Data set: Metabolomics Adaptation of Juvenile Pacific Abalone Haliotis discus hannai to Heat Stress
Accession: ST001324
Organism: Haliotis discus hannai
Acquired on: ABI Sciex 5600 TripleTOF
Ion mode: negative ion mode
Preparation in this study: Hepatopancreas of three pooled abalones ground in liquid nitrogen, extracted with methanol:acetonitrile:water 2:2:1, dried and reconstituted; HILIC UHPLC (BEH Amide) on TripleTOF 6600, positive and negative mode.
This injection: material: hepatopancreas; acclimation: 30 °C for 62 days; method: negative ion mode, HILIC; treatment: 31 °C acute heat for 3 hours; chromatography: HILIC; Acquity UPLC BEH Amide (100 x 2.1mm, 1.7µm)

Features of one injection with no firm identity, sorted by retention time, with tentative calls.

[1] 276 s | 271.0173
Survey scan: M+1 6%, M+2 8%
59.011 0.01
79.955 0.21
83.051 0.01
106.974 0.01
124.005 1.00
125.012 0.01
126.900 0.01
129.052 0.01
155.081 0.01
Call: Candidate ion formulas, none certain: C9H7N2O8- (score 0.10, explains 56%). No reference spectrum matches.

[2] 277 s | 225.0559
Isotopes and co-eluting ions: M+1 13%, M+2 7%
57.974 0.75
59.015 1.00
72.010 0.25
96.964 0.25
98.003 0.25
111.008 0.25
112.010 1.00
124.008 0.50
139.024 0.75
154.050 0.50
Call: By mass alone: 72.010 C2H2NO2-, 59.015 C2H3O2-. No confident formula. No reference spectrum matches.

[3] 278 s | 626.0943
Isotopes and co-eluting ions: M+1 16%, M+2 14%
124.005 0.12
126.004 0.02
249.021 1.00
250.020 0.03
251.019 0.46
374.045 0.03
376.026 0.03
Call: Candidate ion formulas, none certain: C29H24NO13S- (score 0.37, explains 100%). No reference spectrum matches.

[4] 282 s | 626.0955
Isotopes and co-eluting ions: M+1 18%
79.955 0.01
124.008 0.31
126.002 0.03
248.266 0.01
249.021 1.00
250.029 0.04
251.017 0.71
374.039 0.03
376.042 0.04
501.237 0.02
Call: Candidate ion formulas, none certain: C29H24NO13S- (score 0.23, explains 89%). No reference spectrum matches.

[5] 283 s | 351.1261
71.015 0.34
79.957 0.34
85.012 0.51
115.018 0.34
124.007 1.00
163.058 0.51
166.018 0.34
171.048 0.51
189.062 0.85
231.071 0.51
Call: By mass alone: 71.015 C3H3O2-. No confident formula. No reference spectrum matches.

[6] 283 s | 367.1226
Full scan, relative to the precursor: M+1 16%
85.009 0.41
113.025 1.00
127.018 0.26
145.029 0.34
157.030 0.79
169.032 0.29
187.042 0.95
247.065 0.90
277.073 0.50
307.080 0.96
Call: No confident formula. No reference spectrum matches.

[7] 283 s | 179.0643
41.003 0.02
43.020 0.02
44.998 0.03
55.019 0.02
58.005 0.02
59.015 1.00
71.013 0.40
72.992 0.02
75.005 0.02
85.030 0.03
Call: By mass alone: 71.013 C3H3O2-. No confident formula. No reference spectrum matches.

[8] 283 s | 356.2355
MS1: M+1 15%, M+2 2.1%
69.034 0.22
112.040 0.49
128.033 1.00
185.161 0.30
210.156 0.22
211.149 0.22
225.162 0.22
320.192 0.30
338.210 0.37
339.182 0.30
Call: Candidate ion formulas, none certain: C18H34N3O2S- (score 0.17, explains 73%). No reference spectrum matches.

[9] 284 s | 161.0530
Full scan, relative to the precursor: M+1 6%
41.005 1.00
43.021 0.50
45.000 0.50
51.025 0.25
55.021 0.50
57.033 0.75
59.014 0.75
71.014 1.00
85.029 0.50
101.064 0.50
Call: No confident formula. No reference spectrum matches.

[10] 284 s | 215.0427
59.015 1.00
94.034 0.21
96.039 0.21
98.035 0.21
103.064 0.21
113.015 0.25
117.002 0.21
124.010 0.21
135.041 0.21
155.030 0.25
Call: By mass alone: 98.035 C3H4N3O-, 59.015 C2H3O2-. Candidate ion formulas, none certain: C6H7N4O5- (score 0.13, explains 43%). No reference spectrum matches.

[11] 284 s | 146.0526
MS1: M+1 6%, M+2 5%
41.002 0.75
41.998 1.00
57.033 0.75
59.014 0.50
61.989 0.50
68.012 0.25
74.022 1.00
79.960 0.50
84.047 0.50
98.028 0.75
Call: By mass alone: 84.047 C4H6NO-. No confident formula. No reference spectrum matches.

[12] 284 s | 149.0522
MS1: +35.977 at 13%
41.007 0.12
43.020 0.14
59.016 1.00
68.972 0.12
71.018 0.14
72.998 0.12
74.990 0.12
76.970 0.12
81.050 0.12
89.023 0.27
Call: No confident formula. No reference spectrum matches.

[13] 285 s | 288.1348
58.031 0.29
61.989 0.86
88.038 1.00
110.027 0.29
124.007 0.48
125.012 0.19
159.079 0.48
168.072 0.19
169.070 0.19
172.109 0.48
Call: By mass alone: 58.031 C2H4NO-. No confident formula. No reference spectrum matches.

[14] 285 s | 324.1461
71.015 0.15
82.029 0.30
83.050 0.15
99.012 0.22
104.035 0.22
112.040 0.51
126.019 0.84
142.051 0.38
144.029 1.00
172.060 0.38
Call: By mass alone: 104.035 C3H6NO3-, 71.015 C3H3O2-. No confident formula. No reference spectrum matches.

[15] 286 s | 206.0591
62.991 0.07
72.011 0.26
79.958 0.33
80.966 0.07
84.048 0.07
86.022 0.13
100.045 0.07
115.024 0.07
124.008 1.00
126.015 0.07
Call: By mass alone: 72.011 C2H2NO2-. Candidate ion formulas, none certain: C6H12N3O3S- (score 0.34, explains 77%). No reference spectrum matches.

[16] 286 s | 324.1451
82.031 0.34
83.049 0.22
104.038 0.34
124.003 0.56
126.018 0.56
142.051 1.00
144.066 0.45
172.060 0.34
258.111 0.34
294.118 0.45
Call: By mass alone: 82.031 C4H4NO-. No confident formula. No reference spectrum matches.

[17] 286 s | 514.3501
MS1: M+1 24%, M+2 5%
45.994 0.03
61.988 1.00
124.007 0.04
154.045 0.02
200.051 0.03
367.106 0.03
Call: Candidate ion formulas, none certain: C24H53NO8P- (score 0.60, explains 90%); C31H48NO5- (score 0.19, explains 90%). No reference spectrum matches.

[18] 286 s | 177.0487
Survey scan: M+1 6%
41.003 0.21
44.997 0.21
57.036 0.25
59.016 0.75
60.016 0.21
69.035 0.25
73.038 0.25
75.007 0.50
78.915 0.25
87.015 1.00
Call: No confident formula. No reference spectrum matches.

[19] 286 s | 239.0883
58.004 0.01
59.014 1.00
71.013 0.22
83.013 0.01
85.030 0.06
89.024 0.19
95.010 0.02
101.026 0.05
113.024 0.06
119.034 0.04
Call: By mass alone: 89.024 C3H5O3-, 59.014 C2H3O2-. Commonly read as 89.024 (lactate), though other structures fit. No confident formula. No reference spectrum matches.

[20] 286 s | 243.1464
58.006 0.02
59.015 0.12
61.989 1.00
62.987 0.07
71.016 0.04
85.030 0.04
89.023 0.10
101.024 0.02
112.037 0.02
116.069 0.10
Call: Candidate ion formulas, none certain: C10H19N4O3- (score 0.26, explains 64%). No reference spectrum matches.

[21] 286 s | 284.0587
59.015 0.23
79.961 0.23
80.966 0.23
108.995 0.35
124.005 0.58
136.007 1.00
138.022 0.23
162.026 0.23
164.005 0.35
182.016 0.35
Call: By mass alone: 59.015 C2H3O2-. No confident formula. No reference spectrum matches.

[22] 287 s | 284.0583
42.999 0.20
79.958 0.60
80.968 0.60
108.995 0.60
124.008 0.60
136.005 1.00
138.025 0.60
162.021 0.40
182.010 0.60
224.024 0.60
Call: No confident formula. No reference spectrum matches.

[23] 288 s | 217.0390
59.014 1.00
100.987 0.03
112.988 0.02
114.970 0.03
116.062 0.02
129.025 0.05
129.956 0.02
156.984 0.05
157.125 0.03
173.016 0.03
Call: By mass alone: 59.014 C2H3O2-. Candidate ion formulas, none certain: C5H15O5P2- (score 0.37, explains 58%); C6H9N4O3S- (score 0.26, explains 59%). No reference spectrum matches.

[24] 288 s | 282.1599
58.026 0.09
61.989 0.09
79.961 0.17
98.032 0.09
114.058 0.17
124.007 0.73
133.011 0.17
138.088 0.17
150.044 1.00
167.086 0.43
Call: No confident formula. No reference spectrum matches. The spectrum may be mixed.

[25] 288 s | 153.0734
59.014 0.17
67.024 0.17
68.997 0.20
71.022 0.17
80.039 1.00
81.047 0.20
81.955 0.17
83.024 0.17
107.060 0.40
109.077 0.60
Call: No confident formula. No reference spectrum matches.

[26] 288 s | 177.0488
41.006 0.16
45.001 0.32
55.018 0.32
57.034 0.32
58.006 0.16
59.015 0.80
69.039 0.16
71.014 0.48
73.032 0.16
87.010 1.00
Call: No confident formula. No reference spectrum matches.

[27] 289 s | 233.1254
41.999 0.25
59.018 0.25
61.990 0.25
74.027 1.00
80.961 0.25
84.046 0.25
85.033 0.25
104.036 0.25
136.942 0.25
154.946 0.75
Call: No confident formula. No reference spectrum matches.

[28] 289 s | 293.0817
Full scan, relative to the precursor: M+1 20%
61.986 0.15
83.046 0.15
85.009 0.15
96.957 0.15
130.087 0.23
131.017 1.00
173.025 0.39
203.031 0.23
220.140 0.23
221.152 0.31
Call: No confident formula. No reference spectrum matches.

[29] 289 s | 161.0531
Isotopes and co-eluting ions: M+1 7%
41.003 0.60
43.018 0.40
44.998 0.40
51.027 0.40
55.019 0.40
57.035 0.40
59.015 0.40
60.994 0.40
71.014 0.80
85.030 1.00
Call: No confident formula. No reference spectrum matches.

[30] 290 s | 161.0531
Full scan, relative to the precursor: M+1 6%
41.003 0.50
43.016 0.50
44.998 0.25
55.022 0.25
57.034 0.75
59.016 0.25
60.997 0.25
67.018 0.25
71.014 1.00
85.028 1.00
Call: No confident formula. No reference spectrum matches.

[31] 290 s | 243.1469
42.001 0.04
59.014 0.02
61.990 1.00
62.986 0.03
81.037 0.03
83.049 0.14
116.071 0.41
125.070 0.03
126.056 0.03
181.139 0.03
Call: Candidate ion formulas, none certain: C10H19N4O3- (score 0.10, explains 84%). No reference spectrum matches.

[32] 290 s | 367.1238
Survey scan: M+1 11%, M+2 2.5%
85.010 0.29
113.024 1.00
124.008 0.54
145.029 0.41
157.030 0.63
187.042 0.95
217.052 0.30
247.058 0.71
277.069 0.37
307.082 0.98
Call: No confident formula. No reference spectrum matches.

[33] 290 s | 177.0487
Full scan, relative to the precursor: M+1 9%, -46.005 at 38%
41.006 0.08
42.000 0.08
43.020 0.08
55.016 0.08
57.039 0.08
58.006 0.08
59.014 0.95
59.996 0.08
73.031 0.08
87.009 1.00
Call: No confident formula. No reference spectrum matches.

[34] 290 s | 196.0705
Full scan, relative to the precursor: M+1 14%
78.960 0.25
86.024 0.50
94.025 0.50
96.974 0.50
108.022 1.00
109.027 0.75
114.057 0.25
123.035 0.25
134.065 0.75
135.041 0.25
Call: By mass alone: 86.024 C3H4NO2-. No confident formula. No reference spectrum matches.
